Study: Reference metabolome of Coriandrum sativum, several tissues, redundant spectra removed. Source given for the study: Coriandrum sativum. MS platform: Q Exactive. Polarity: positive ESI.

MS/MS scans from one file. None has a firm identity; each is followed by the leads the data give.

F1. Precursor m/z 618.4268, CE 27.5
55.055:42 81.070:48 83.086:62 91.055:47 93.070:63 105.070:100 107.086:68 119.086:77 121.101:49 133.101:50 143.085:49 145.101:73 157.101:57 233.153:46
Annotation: Small ions: 145.101 C11H13+, 119.086 C9H11+, 105.070 C8H9+. Ranked ion formulas (unconfirmed): C36H61NO5P+ (91% of fragment height).

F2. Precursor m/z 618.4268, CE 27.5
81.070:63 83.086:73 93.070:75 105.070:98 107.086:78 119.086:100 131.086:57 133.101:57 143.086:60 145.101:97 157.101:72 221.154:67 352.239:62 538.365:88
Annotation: Small ions: 145.101 C11H13+, 119.086 C9H11+, 105.070 C8H9+. Ranked ion formulas (unconfirmed): C36H61NO5P+ (91% of fragment height).

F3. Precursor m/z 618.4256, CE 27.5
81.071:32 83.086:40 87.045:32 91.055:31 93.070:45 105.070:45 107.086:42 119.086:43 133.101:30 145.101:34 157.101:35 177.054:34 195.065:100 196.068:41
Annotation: Small ions: 119.086 C9H11+, 105.070 C8H9+, 93.070 C7H9+. Ranked ion formulas (unconfirmed): C38H56N3O4+ (90% of fragment height).

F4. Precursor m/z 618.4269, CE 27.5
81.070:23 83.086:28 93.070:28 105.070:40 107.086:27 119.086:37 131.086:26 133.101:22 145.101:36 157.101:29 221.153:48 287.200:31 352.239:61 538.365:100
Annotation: Small ions: 145.101 C11H13+, 119.086 C9H11+, 105.070 C8H9+. Ranked ion formulas (unconfirmed): C36H61NO5P+ (100% of fragment height).

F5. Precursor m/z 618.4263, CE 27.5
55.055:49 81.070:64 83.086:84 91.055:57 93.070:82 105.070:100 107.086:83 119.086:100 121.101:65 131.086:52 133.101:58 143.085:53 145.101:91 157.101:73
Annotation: Small ions: 145.101 C11H13+, 119.086 C9H11+, 105.070 C8H9+. Ranked ion formulas (unconfirmed): C38H56N3O4+ (96% of fragment height).

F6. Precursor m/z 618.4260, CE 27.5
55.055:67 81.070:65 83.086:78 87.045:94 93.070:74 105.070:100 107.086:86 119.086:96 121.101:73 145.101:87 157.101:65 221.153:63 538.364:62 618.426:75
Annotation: Small ions: 119.086 C9H11+, 105.070 C8H9+, 87.045 C4H7O2+. Ranked ion formulas (unconfirmed): C38H56N3O4+ (95% of fragment height).

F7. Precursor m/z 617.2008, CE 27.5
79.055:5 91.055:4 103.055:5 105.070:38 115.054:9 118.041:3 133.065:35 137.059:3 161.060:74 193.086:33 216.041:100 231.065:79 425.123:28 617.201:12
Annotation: Ranked ion formulas (unconfirmed): C34H33O11+ (94% of fragment height). The first would be C34H32O11 as [M+H]+. Assuming C34H33O11+: peaks explained: 231.065 C13H11O4+, 161.060 C10H9O2+, 133.065 C9H9O+, 105.070 C8H9+.

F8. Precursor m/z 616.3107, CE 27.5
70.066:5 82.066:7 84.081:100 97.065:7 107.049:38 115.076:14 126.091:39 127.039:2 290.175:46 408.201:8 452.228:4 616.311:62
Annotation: Ranked ion formulas (unconfirmed): C33H46NO10+ (96% of fragment height). Assuming C33H46NO10+: fragment formulas: 290.175 C17H24NO3+, 107.049 C7H7O+.

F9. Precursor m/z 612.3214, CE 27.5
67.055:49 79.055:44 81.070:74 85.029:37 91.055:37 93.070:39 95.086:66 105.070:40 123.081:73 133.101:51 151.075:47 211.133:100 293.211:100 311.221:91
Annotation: Peaks explained: 311.221 C18H31O4+, 293.211 C18H29O3+, 211.133 C12H19O3+, 81.070 C6H9+. Tentative composition C27H50NO14+.

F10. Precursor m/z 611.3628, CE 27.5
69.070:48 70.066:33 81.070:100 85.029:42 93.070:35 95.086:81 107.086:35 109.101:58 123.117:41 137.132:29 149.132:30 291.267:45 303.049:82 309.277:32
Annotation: Small ions: 109.101 C8H13+, 95.086 C7H11+, 81.070 C6H9+.

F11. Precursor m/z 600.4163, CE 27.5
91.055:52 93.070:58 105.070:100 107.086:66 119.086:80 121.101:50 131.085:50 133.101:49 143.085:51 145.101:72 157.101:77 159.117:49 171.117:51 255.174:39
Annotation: Small ions: 157.101 C12H13+, 119.086 C9H11+, 105.070 C8H9+. Ranked ion formulas (unconfirmed): C36H59NO4P+ (100% of fragment height).

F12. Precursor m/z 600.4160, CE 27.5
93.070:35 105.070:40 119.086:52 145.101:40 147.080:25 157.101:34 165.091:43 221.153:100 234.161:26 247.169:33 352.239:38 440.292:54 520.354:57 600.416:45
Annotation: Small ions: 145.101 C11H13+, 119.086 C9H11+, 105.070 C8H9+. Ranked ion formulas (unconfirmed): C36H59NO4P+ (96% of fragment height).

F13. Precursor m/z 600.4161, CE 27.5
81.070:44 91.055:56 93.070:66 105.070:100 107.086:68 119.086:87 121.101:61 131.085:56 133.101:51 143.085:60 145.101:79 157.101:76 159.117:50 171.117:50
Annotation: Small ions: 145.101 C11H13+, 119.086 C9H11+, 105.070 C8H9+. Ranked ion formulas (unconfirmed): C36H59NO4P+ (100% of fragment height).

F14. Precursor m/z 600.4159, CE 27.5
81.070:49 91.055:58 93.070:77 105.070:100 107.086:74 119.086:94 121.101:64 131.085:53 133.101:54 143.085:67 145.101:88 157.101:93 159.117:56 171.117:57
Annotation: Small ions: 157.101 C12H13+, 119.086 C9H11+, 105.070 C8H9+. Ranked ion formulas (unconfirmed): C36H59NO4P+ (100% of fragment height).

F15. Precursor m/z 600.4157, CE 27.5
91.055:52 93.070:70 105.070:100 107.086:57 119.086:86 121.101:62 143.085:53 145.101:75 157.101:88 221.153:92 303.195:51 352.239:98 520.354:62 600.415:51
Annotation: Small ions: 157.101 C12H13+, 119.086 C9H11+, 105.070 C8H9+.

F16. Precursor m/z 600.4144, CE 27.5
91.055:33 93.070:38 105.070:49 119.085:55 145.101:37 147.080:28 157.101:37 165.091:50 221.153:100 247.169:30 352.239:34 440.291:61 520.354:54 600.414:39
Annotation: Small ions: 119.085 C9H11+, 105.070 C8H9+, 93.070 C7H9+.

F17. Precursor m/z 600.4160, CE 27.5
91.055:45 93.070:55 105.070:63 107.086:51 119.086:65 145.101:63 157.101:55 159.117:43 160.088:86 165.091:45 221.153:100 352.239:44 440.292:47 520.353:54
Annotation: Small ions: 145.101 C11H13+, 119.086 C9H11+, 105.070 C8H9+.

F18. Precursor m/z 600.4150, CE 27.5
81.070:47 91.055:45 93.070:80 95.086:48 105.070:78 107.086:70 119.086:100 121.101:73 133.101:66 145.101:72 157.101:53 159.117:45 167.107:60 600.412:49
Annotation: Small ions: 119.086 C9H11+, 105.070 C8H9+, 93.070 C7H9+.

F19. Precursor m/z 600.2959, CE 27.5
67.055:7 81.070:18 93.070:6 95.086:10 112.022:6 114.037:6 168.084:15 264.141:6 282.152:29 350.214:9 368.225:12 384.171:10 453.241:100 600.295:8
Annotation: Small ions: 95.086 C7H11+, 81.070 C6H9+, 67.055 C5H7+.

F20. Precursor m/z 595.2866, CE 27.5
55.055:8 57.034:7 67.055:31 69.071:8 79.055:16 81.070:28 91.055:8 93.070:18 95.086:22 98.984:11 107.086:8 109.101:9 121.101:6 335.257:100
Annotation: Main product ions: 335.257 C21H35O3+, 95.086 C7H11+, 81.070 C6H9+, 67.055 C5H7+. Tentatively the lipid LPI 18:3 (C27H47O12P, [M+H]+).

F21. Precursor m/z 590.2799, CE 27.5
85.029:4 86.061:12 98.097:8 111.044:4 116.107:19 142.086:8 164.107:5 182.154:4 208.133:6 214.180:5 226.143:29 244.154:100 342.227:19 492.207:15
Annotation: Main product ions: 342.227 C18H32NO5+, 244.154 C12H22NO4+, 226.143 C12H20NO3+, 116.107 C6H14NO+. Tentative composition C27H44NO13+.

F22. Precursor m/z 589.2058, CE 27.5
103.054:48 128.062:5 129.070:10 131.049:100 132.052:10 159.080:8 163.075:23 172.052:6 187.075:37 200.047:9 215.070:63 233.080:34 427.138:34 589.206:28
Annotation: Small ions: 129.070 C10H9+, 103.054 C8H7+.

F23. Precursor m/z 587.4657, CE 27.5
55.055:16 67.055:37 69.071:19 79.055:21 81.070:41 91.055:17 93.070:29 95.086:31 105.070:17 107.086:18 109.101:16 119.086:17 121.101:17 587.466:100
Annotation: Fragment formulas: 81.070 C6H9+, 67.055 C5H7+. Tentative composition C37H63O5+.

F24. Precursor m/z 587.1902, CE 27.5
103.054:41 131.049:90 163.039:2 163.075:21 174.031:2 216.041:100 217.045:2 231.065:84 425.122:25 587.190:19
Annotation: Ranked ion formulas (unconfirmed): C33H31O10+ (93% of fragment height). The first would be C33H30O10 as [M+H]+. Assuming C33H31O10+: fragment formulas: 425.122 C23H21O8+, 231.065 C13H11O4+, 131.049 C9H7O+, 103.054 C8H7+.

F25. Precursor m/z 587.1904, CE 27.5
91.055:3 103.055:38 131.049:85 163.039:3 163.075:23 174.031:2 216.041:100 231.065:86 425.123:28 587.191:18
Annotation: Ranked ion formulas (unconfirmed): C33H31O10+ (92% of fragment height). The first would be C33H30O10 as [M+H]+. Assuming C33H31O10+: assigned ions: 231.065 C13H11O4+, 131.049 C9H7O+, 103.055 C8H7+.

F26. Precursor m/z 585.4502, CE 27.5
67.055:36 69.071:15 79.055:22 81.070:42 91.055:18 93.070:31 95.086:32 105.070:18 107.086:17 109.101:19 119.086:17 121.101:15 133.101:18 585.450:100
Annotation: Fragments: 81.070 C6H9+, 67.055 C5H7+. Tentative composition C37H61O5+.

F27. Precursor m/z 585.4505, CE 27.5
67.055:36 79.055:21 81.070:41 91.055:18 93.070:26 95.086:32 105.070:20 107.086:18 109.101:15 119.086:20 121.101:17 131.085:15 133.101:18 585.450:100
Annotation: Fragments: 95.086 C7H11+, 81.070 C6H9+, 67.055 C5H7+. Tentative composition C37H61O5+.

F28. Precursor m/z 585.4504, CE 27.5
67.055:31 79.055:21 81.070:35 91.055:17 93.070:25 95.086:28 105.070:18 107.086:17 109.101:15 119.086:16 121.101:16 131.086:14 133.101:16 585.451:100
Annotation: Peaks explained: 105.070 C8H9+, 95.086 C7H11+, 93.070 C7H9+, 81.070 C6H9+, 79.055 C6H7+, 67.055 C5H7+. Tentative composition C37H61O5+.

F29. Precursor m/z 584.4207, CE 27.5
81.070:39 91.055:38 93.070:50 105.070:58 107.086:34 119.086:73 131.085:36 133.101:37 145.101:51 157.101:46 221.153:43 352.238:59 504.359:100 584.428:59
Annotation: Small ions: 145.101 C11H13+, 119.086 C9H11+, 105.070 C8H9+.
